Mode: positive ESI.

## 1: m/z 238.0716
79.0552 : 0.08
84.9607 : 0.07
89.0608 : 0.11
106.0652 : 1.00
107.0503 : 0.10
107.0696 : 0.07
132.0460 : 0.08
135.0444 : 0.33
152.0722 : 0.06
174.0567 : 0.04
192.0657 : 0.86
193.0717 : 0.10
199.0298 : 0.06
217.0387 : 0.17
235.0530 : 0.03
[M+H]+ of C11H11NO5, probably 3-[[carboxy(phenyl)methyl]amino]-3-oxopropanoic acid, O=C(O)CC(=O)NC(C(=O)O)c1ccccc1. tR 1.7 min.
Peaks: 79.0552 C6H7+ | 106.0652 C7H8N+ | 107.0503 C7H7O+ | 135.0444 C8H7O2+ | 192.0657 C10H10NO3+
Chance of each structure for C11H11NO5 [M+H]+: 3-[[carboxy(phenyl)methyl]amino]-3-oxopropanoic acid, O=C(O)CC(=O)NC(C(=O)O)c1ccccc1 0.71 | other 0.29

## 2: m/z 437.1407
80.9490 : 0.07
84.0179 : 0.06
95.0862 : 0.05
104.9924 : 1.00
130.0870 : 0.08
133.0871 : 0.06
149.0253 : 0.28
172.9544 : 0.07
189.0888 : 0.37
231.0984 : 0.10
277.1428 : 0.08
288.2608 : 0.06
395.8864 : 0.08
By mass alone: 130.0870 C6H12NO2+, 95.0862 C7H11+. No formula scored well. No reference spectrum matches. tR 3.4 min.

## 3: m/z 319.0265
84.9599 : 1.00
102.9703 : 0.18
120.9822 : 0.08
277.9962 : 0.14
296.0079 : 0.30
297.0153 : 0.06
Reads as calcium adduct ion (CaC12H11N2O6+). tR 2.2 min.

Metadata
Sample origin: Zea mays
MS platform: Q-Exactive
Preparation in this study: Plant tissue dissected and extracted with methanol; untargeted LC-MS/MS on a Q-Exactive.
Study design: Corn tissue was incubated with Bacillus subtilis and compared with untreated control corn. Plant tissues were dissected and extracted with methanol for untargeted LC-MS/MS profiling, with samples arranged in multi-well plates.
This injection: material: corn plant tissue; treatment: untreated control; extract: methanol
Data set: Corn-Bacillus Interaction V
